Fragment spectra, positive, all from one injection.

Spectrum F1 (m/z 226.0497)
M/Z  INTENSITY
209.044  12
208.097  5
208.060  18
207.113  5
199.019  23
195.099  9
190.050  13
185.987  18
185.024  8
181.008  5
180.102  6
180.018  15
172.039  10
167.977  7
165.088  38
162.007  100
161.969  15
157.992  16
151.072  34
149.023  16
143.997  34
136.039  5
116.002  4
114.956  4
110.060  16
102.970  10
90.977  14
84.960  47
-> Reads as calcium adduct ion (CaC7H12N3O3+). A better scan would help confirm this. Elutes at 111 s.

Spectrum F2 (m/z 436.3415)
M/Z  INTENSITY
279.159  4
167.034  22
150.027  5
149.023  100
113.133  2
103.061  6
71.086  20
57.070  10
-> Ion C26H46NO4+, likely [M+NH4]+ of C26H42O4; structure open. Elutes at 112 s.
Candidates for C26H42O4 [M+NH4]+, with the chance of each: Dinonyl phthalate, CCCCCCCCCOC(=O)c1ccccc1C(=O)OCCCCCCCCC 0.11 | Octyl decyl phthalate, CCCCCCCCCCOC(=O)c1ccccc1C(=O)OCCCCCCCC 0.05 | 1-O-heptyl 2-O-undecyl benzene-1,2-dicarboxylate, CCCCCCCCCCCOC(=O)c1ccccc1C(=O)OCCCCCCC 0.04 | bis(2-ethylheptyl) benzene-1,2-dicarboxylate, CCCCCC(CC)COC(=O)c1ccccc1C(=O)OCC(CC)CCCCC 0.03 | not listed 0.77
Peak formulas, by exact mass: 167.034: C8H7O4+ | 149.023: C8H5O3+ | 71.086: C5H11+ | 57.070: C4H9+

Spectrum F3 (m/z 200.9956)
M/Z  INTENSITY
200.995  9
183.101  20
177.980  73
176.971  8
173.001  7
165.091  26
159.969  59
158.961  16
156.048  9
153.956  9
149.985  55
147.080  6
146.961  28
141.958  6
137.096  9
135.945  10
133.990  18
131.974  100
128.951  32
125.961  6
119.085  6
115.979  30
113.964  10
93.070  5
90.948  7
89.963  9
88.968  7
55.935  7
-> Likely inorganic or metal-containing ion. Elutes at 117 s.

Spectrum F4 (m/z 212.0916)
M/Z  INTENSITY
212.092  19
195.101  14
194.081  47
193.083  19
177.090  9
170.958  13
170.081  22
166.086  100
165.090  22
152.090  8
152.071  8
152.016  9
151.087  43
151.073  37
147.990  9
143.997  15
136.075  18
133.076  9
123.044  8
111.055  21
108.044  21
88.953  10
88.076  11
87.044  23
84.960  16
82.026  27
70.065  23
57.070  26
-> Ion formula probably C10H14NO4+. Elutes at 115 s.
Candidates for C10H13NO4 [M+H]+, with the chance of each: 6-Maleimidocaproic acid, O=C(O)CCCCCN1C(=O)C=CC1=O 0.14 | not listed 0.86
Peak formulas, by exact mass: 212.092: C10H14NO4+ (precursor) | 194.081: C10H12NO3+ loss of H2O | 170.081: C8H12NO3+ loss of C2H2O | 166.086: C9H12NO2+ loss of CH2O2 | 152.071: C8H10NO2+ loss of C2H4O2 | 136.075: C8H10NO+ loss of C2H4O3 | 123.044: C7H7O2+ loss of C3H7NO2 | 108.044: C6H6NO+ | 88.076: C4H10NO+ | 87.044: C4H7O2+ | 70.065: C4H8N+ | 57.070: C4H9+

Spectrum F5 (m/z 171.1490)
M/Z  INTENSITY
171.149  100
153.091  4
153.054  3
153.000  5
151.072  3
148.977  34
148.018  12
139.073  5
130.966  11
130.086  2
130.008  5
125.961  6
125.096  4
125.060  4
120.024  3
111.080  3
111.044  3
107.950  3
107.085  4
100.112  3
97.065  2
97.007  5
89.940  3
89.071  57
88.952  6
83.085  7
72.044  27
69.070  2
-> Tentatively 3-Cyclohexyl-1,1-dimethylurea, CN(C)C(=O)NC1CCCCC1 or a related isomer (C9H18N2O, [M+H]+). Elutes at 114 s.
Candidates for C9H18N2O [M+H]+, with the chance of each: 3-Cyclohexyl-1,1-dimethylurea, CN(C)C(=O)NC1CCCCC1 0.48 | not listed 0.52
Peak formulas, by exact mass: 171.149: C9H19N2O+ (precursor) | 125.096: C8H13O+ loss of CH6N2 | 111.080: C7H11O+ loss of C2H8N2 | 107.085: C8H11+ loss of CH8N2O | 100.112: C6H14N+ loss of C3H5NO | 89.071: C3H9N2O+ loss of C6H10 | 83.085: C6H11+ loss of C3H8N2O | 72.044: C3H6NO+ loss of C6H13N | 69.070: C5H9+

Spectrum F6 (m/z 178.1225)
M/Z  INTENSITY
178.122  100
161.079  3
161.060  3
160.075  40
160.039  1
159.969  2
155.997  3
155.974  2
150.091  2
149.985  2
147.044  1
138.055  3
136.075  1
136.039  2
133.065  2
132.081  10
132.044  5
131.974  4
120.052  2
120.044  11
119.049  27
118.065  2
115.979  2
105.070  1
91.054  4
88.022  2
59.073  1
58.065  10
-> Ion C11H16NO+, likely [M]+ of C11H16NO; structure open. A better scan would help confirm this. Elutes at 108 s.
Candidates for C11H16NO [M]+, with the chance of each: (2-formylphenyl)methyl-trimethylazanium, C[N+](C)(C)Cc1ccccc1C=O 0.17 | (3-formylphenyl)methyl-trimethylazanium, C[N+](C)(C)Cc1cccc(C=O)c1 0.04 | trimethyl(phenacyl)azanium, C[N+](C)(C)CC(=O)c1ccccc1 0.03 | not listed 0.76
Peak formulas, by exact mass: 178.122: C11H16NO+ (precursor) | 150.091: C9H12NO+ loss of C2H4 | 133.065: C9H9O+ loss of C2H7N | 132.081: C9H10N+ loss of C2H6O | 120.044: C7H6NO+ loss of C4H10 | 119.049: C8H7O+ loss of C3H9N | 118.065: C8H8N+ loss of C3H8O | 91.054: C7H7+ loss of C4H9NO | 58.065: C3H8N+

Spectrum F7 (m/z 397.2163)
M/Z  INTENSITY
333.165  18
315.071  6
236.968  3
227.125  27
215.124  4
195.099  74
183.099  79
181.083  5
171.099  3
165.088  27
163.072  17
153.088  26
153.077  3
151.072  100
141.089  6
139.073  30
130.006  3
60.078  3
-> No confident formula. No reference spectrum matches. Elutes at 119 s.

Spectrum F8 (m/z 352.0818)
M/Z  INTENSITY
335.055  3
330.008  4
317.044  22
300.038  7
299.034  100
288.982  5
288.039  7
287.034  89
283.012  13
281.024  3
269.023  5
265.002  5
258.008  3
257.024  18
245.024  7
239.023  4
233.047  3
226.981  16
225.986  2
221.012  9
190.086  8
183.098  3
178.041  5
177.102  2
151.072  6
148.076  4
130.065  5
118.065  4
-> Tentatively CC(=O)Nc1ccc(C(O)C(CO)NC(=O)C(Cl)Cl)cc1 (C13H16Cl2N2O4, [M+NH4]+). Elutes at 106 s.
Candidates for C13H16Cl2N2O4 [M+NH4]+, with the chance of each: CC(=O)Nc1ccc(C(O)C(CO)NC(=O)C(Cl)Cl)cc1 0.66 | CC(=O)Nc1cccc(C(O)C(CO)NC(=O)C(Cl)Cl)c1 (in silico) 0.03 | not listed 0.31
Peak formulas, by exact mass: 317.044: C13H15Cl2N2O3+ loss of H2O + NH3 | 299.034: C13H13Cl2N2O2+ loss of 2 H2O + NH3 | 287.034: C12H13Cl2N2O2+ loss of CH7NO2 | 283.012: C8H11Cl2N3O4+• | 269.023: C12H11Cl2N2O+ loss of CH9NO3 | 265.002: C10H11Cl2O4+ loss of C3H9N3 | 257.024: C11H11Cl2N2O+ loss of C2H9NO3 | 245.024: C10H11Cl2N2O+ | 239.023: C9H13Cl2O3+ | 221.012: C9H11Cl2O2+ | 190.086: C11H12NO2+ | 178.041: C10H9ClN+ | 151.072: C4H11N2O4+ | 130.065: C9H8N+ | 118.065: C8H8N+

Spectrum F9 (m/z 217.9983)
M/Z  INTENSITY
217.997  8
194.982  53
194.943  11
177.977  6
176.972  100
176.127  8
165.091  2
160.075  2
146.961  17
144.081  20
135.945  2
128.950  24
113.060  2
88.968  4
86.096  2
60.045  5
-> Likely inorganic or metal-containing ion. Elutes at 111 s.

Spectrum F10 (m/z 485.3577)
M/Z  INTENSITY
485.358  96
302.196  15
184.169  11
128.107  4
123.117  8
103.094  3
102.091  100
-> [M+H]+ of C26H48N2O6, probably CC1(C)CC(OC(=O)CCC(=O)OC2CC(C)(C)N(CCO)C(C)(C)C2)CC(C)(C)N1CCO. Likely class: Piperidines. Elutes at 110 s.
Candidates for C26H48N2O6 [M+H]+, with the chance of each: CC1(C)CC(OC(=O)CCC(=O)OC2CC(C)(C)N(CCO)C(C)(C)C2)CC(C)(C)N1CCO 0.72 | CCON1C(C)(C)CC(OC(=O)CCC(=O)OC2CC(C)(C)N(OCC)C(C)(C)C2)CC1(C)C 0.04 | not listed 0.24
Peak formulas, by exact mass: 485.358: C26H49N2O6+ (precursor) | 302.196: C15H28NO5+ from *OC(=O)CCC(=O)OC1CC(C)(C)N(CCO)C(C)(C)C1 | 184.169: C11H22NO+ from *C1CC(C)(C)N(CCO)C(C)(C)C1 | 123.117: C9H15+ | 102.091: C5H12NO+

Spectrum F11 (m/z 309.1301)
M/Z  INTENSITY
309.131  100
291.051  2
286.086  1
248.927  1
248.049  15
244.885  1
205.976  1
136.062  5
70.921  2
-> The ion is C14H22NaO6+. A better scan would help confirm this. Elutes at 108 s.

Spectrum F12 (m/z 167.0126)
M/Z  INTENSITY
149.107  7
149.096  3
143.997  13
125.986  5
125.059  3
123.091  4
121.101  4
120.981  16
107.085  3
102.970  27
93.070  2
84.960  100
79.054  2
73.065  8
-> Likely inorganic or metal-containing ion. Elutes at 110 s.

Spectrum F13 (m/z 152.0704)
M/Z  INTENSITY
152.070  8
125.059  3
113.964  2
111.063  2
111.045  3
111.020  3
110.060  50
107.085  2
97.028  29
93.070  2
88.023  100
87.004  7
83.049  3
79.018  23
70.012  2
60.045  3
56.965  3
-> The ion is C8H10NO2+. Elutes at 109 s.
Candidates for C8H9NO2 [M+H]+, with the chance of each: Acetaminophen, CC(=O)Nc1ccc(O)cc1 0.34 | 2-Acetamidophenol, CC(=O)Nc1ccccc1O 0.03 | not listed 0.63
Peak formulas, by exact mass: 152.070: C8H10NO2+ (precursor) | 110.060: C6H8NO+ loss of C2H2O | 97.028: C5H5O2+ loss of C3H5N | 79.018: C5H3O+ loss of C3H7NO

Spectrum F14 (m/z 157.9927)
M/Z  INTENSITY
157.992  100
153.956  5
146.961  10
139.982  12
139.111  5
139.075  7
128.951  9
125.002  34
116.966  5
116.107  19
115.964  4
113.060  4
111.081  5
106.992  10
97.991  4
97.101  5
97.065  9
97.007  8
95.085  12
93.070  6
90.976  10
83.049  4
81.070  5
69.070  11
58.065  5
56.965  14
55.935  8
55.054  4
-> Mass differences fit H2O to 139.982. No confident formula. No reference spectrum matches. Elutes at 107 s.

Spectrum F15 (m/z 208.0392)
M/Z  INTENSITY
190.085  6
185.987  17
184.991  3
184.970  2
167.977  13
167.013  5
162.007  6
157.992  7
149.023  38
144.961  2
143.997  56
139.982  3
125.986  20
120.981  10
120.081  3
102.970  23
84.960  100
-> Likely inorganic or metal-containing ion. Elutes at 113 s.

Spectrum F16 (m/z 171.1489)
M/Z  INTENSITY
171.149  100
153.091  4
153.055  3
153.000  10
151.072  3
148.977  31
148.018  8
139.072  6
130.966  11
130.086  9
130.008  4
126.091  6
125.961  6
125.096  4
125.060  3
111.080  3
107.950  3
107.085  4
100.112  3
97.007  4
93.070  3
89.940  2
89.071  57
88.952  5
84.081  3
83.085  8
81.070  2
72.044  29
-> Tentatively 3-Cyclohexyl-1,1-dimethylurea, CN(C)C(=O)NC1CCCCC1 (C9H18N2O, [M+H]+). Elutes at 104 s.
Candidates for C9H18N2O [M+H]+, with the chance of each: 3-Cyclohexyl-1,1-dimethylurea, CN(C)C(=O)NC1CCCCC1 0.56 | not listed 0.44
Peak formulas, by exact mass: 171.149: C9H19N2O+ (precursor) | 126.091: C7H12NO+ loss of C2H7N | 125.096: C8H13O+ loss of CH6N2 | 111.080: C7H11O+ loss of C2H8N2 | 107.085: C8H11+ loss of CH8N2O | 100.112: C6H14N+ loss of C3H5NO | 93.070: C7H9+ loss of C2H10N2O | 89.071: C3H9N2O+ loss of C6H10 | 84.081: C5H10N+ loss of C4H9NO | 83.085: C6H11+ loss of C3H8N2O | 72.044: C3H6NO+ loss of C6H13N

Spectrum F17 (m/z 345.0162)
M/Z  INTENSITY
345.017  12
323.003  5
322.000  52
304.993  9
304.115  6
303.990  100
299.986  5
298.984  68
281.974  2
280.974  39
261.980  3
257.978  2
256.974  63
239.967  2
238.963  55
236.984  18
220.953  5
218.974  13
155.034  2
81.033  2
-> Likely inorganic or metal-containing ion. Elutes at 113 s.

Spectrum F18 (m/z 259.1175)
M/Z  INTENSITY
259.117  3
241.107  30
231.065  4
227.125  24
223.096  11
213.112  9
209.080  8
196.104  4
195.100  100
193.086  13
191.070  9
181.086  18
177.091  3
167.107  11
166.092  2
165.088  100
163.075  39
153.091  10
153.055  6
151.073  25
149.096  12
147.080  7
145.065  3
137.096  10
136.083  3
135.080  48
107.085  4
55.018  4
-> Ion C12H19O6+, likely [M+H]+ of C12H18O6; structure open. Elutes at 112 s.

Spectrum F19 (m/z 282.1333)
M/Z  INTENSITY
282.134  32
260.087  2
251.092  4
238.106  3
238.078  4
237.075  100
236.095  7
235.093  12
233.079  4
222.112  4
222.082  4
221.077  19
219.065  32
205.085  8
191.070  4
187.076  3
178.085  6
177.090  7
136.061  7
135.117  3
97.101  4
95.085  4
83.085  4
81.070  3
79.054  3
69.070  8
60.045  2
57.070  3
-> Ion C14H20NO5+, likely [M+NH4]+ of C14H16O5; structure open. Elutes at 115 s.
Peak formulas, by exact mass: 282.134: C14H20NO5+ (precursor) | 237.075: C12H13O5+ loss of C2H7N | 222.112: C12H16NO3+ loss of C2H4O2 | 219.065: C12H11O4+ loss of C2H9NO | 205.085: C12H13O3+ loss of C2H7NO2 | 178.085: C10H12NO2+ | 177.090: C11H13O2+ | 83.085: C6H11+ | 69.070: C5H9+

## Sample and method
Source: Alternaria
Acquired on: Q Exactive
Preparation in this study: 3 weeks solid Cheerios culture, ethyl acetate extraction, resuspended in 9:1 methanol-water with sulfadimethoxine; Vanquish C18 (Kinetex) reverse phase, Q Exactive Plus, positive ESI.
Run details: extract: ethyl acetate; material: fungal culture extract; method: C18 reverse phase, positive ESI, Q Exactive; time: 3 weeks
Study: Chemical and Genetic Fungal Diversity
Repository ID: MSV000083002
